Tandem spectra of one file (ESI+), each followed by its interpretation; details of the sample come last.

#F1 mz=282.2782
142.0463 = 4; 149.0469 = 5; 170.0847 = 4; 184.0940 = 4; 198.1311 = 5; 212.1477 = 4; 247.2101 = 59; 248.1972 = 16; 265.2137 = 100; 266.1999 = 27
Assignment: Best ion formula, uncertain: C18H36NO+. Some main peaks are unassigned, so the spectrum may be mixed. Eluted at 32.9 min.

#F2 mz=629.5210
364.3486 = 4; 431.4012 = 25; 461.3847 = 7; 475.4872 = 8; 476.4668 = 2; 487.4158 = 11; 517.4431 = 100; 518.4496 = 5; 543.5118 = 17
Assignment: Candidate ion formulas, none certain: C39H69N2O4+, score 0.12. Eluted at 34.5 min.

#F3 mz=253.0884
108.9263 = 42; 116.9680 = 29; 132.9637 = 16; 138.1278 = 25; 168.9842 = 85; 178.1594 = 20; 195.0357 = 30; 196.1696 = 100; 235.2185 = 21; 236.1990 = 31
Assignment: Not annotated. Eluted at 30.4 min.

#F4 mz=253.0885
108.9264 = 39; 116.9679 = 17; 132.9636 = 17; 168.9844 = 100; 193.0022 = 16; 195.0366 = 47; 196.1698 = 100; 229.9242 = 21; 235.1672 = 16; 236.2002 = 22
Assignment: Unassigned. Eluted at 31.4 min.

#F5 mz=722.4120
191.1434 = 2 "C13H19O+"; 213.1253 = 16 "C13H18NaO+"; 532.2787 = 45 "C29H39N3NaO5+ loss of C13H18O"; 722.4139 = 100 "C42H57N3NaO6+ (precursor)"
Assignment: [M+Na]+ of C42H57N3O6; best candidate, uncertain: Antioxidant TH-1790, Cc1cc(C(C)(C)C)c(O)c(C)c1Cn1c(=O)n(Cc2c(C)cc(C(C)(C)C)c(O)c2C)c(=O)n(Cc2c(C)cc(C(C)(C)C)c(O)c2C)c1=O. Class: Benzene and substituted derivatives. Eluted at 30.2 min.
Structure candidates for C42H57N3O6 [M+Na]+, most likely first: 0.57 Antioxidant TH-1790, Cc1cc(C(C)(C)C)c(O)c(C)c1Cn1c(=O)n(Cc2c(C)cc(C(C)(C)C)c(O)c2C)c(=O)n(Cc2c(C)cc(C(C)(C)C)c(O)c2C)c1=O; 0.04 CCc1cc(Cn2c(=O)n(Cc3cc(CC)c(O)c(C(C)(C)C)c3)c(=O)n(Cc3cc(CC)c(O)c(C(C)(C)C)c3)c2=O)cc(C(C)(C)C)c1O; 0.04 CC(C)c1cc(Cn2c(=O)n(Cc3cc(C(C)C)c(O)c(C(C)C)c3)c(=O)n(Cc3cc(C(C)C)c(O)c(C(C)C)c3)c2=O)cc(C(C)C)c1O; 0.35 other

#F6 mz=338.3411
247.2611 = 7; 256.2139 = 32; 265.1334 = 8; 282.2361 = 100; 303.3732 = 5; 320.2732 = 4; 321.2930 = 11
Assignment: The ion is C22H44NO+. This scan alone may not settle the call. Some main peaks are unassigned, so the spectrum may be mixed. Eluted at 33.6 min.

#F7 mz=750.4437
152.0064 = 2 "C3H3N3NaO3+"; 184.0730 = 3 "C10H11NNaO+"; 185.0931 = 1; 219.1745 = 5 "C15H23O+"; 241.1562 = 2 "C15H22NaO+"; 314.1113 = 19 "C14H17N3NaO4+"; 370.1735 = 7 "C18H25N3NaO4+"; 532.2786 = 18 "C29H39N3NaO5+"; 588.3419 = 1; 750.4440 = 100 "C44H61N3NaO6+ (precursor)"
Assignment: Ion C44H61N3NaO6+, likely [M+Na]+ of C44H61N3O6; structure open. Eluted at 32.1 min.
Structure candidates for C44H61N3O6 [M+Na]+, most likely first: 0.24 CC(C)(C)c1cc(Cn2c(=O)n(Cc3cc(C(C)(C)C)c(O)c(C(C)(C)C)c3)c(=O)n(Cc3cc(C(C)(C)C)c(O)c(C(C)(C)C)c3)c2=O)ccc1O; 0.03 CCCCc1cc(O)ccc1Cn1c(=O)n(Cc2cc(CCCC)c(O)c(CCCC)c2)c(=O)n(Cc2cc(CCCC)c(O)c(CCCC)c2)c1=O; 0.73 other

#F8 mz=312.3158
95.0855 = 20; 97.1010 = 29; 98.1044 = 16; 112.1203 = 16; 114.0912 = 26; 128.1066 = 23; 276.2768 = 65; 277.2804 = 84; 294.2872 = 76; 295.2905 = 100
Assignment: Precursor loses NH3 to 295.2905, H2O + NH3 to 277.2804. Low-mass fragments fit 97.1010 C7H13+, 95.0855 C7H11+. Eluted at 30.0 min.

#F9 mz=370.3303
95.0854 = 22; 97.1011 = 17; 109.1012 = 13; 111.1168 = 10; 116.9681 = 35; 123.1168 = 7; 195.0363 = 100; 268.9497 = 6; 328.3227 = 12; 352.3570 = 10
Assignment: Best ion formula, uncertain: C22H44NO3+. This scan alone may not settle the call. Some main peaks are unassigned, so the spectrum may be mixed. Eluted at 33.5 min.

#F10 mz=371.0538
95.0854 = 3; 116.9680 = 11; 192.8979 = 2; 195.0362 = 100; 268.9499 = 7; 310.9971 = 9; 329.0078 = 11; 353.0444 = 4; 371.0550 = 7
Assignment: Reads as metal adduct ion. This scan alone may not settle the call. Eluted at 34.7 min.

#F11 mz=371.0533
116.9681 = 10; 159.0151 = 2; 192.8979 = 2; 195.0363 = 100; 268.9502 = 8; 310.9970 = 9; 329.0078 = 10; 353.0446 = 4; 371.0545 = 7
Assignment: Reads as metal adduct ion. Eluted at 29.8 min.

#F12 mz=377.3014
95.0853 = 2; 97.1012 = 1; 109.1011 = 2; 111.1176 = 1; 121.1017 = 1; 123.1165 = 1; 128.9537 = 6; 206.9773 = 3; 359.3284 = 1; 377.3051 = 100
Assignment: The ion is C22H42NaO3+. This ion alone may not settle the call. Eluted at 32.9 min.

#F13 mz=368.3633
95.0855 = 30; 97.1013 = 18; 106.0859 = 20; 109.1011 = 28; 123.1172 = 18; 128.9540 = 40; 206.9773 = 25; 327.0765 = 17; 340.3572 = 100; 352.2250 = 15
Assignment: Low-mass fragments fit 123.1172 C9H15+, 109.1011 C8H13+, 106.0859 C4H12NO2+, 97.1013 C7H13+, 95.0855 C7H11+. Eluted at 29.9 min.

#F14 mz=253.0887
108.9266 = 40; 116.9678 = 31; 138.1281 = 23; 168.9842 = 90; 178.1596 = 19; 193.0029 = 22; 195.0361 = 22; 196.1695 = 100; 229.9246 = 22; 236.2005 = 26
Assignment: No annotation. Eluted at 34.3 min.

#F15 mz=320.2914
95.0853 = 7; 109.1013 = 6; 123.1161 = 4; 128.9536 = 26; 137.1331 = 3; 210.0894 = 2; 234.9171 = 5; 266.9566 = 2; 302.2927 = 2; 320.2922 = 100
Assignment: Best ion formula, uncertain: C19H39NNaO+. This ion alone may not settle the call. Eluted at 33.0 min.

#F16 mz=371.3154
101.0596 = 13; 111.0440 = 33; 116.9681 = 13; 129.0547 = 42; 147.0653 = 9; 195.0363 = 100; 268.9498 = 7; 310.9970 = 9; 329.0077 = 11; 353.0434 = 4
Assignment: The ion is C22H43O4+. Some main peaks are unassigned, so the spectrum may be mixed. Eluted at 33.2 min.

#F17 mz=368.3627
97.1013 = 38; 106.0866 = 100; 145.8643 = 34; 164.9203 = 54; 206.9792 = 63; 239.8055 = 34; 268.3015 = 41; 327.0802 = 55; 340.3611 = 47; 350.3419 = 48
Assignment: Low-mass fragments fit 106.0866 C4H12NO2+, 97.1013 C7H13+. Eluted at 30.9 min.

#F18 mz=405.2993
95.0851 = 10 "C7H11+"; 109.1006 = 8 "C8H13+"; 128.9536 = 21; 136.9218 = 3; 139.8451 = 3; 149.0234 = 100 "C8H5O3+"; 207.2211 = 3; 376.3193 = 3; 387.2732 = 3; 388.2251 = 4
Assignment: Best ion formula, uncertain: C25H41O4+. Class: Benzene and substituted derivatives. This scan alone may not settle the call. Eluted at 34.1 min.

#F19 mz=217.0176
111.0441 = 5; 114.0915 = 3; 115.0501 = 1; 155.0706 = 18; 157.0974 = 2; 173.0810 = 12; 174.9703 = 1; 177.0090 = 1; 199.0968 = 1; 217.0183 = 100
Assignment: Low-mass fragments fit 111.0441 C6H7O2+. Eluted at 31.9 min.

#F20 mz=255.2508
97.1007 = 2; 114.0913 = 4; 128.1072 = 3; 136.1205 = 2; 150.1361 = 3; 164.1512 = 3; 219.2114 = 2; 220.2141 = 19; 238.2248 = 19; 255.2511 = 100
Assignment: The ion is C16H32NO+. What was isolated is the M+1 isotope of that ion. Eluted at 33.7 min.

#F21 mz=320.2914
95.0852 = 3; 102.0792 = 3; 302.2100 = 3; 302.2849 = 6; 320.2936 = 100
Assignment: Best ion formula, uncertain: C19H39NNaO+. This ion alone may not settle the call. Eluted at 31.0 min.

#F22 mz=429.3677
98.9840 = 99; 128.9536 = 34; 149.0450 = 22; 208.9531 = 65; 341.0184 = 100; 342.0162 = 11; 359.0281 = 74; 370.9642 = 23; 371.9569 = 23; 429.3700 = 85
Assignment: Reads as siloxane background ion. Eluted at 33.3 min.

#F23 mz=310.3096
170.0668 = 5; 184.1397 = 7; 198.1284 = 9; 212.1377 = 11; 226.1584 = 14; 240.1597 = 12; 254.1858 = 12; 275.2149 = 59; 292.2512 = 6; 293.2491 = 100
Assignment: Best ion formula, uncertain: C20H40NO+. Some main peaks are unassigned, so the spectrum may be mixed. Eluted at 32.8 min.

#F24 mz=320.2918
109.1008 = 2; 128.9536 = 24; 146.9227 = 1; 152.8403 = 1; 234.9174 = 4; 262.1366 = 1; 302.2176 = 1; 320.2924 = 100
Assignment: The ion is C19H39NNaO+. This ion alone may not settle the call. Eluted at 34.6 min.

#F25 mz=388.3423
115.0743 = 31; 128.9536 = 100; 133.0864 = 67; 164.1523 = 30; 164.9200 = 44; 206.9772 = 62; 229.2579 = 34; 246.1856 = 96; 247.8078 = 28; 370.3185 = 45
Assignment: Best ion formula, uncertain: C22H46NO4+. This scan alone may not settle the call. Eluted at 33.4 min.

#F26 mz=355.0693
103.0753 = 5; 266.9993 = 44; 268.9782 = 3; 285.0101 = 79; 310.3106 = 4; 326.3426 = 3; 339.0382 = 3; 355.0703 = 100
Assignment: Reads as siloxane background ion. Eluted at 34.2 min.

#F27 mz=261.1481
90.0256 = 19; 93.0697 = 22 "C7H9+ loss of C9H12O3"; 121.1014 = 60 "C9H13+ loss of C7H8O3"; 135.0803 = 44 "C9H11O+ loss of C7H10O2"; 135.1167 = 68 "C10H15+ loss of C6H6O3"; 149.1333 = 52 "C11H17+ loss of C5H4O3"; 163.1484 = 52 "C12H19+ loss of C4H2O3"; 177.1646 = 26 "C13H21+ loss of C3O3"; 198.9423 = 20; 243.2104 = 100
Assignment: Best ion formula, uncertain: C16H21O3+. Eluted at 32.4 min.

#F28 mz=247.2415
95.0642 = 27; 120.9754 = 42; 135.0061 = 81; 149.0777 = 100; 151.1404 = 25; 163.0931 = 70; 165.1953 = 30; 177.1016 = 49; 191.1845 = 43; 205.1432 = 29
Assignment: The ion is C18H31+. This scan alone may not settle the call. Some main peaks are unassigned, so the spectrum may be mixed. Eluted at 34.2 min.

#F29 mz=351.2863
95.0852 = 13 "C7H11+"; 97.1007 = 14 "C7H13+"; 109.1011 = 28 "C8H13+"; 111.1162 = 8 "C8H15+"; 123.1170 = 18 "C9H15+"; 125.0974 = 8; 128.9534 = 14; 137.1322 = 13 "C10H17+"; 322.3480 = 21; 351.2888 = 100 "C20H40NaO3+ (precursor)"
Assignment: Best ion formula, uncertain: C20H40NaO3+. This ion alone may not settle the call. Eluted at 31.8 min.

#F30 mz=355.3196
95.0853 = 41 "C7H11+"; 103.0753 = 78 "C5H11O2+"; 109.1011 = 39 "C8H13+"; 121.1011 = 47 "C9H13+"; 135.1167 = 43 "C10H15+"; 149.1328 = 35 "C11H17+"; 247.2423 = 75; 265.2528 = 43 "C18H33O+ loss of C4H10O2"; 285.0104 = 38; 310.3106 = 100
Assignment: The ion is C22H43O3+. Class: Fatty Acyls. Eluted at 33.0 min.

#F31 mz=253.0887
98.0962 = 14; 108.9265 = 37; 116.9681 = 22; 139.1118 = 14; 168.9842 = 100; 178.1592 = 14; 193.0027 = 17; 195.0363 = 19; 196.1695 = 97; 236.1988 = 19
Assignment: Low-mass fragments fit 139.1118 C9H15O+. Eluted at 33.1 min.

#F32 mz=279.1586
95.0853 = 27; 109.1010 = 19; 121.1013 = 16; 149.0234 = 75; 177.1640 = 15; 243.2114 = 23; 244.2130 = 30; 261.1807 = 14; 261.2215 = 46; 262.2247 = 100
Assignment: Ion C16H23O4+, likely [M+H]+ of C16H22O4; structure open. Eluted at 34.4 min.

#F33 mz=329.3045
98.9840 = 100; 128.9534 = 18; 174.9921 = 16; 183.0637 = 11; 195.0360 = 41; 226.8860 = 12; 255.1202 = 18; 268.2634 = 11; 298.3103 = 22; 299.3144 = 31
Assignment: The ion is C20H41O3+. This scan alone may not settle the call. Eluted at 31.9 min.

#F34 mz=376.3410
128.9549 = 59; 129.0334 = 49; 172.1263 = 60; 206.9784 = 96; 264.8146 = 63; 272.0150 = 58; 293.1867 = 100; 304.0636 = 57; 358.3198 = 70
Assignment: Best ion formula, uncertain: C21H46NO4+. This scan alone may not settle the call. Eluted at 30.5 min.

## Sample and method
Sample origin: Homo sapiens
MS platform: LTQ Orbitrap Velos
Preparation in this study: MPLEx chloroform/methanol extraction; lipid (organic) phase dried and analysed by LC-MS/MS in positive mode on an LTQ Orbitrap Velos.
Material: Calu-3 2B4 cells
Time: 3 hours
Treatment: MERS-CoV delta4b mutant infection
Method: lipidomics, positive mode
Project: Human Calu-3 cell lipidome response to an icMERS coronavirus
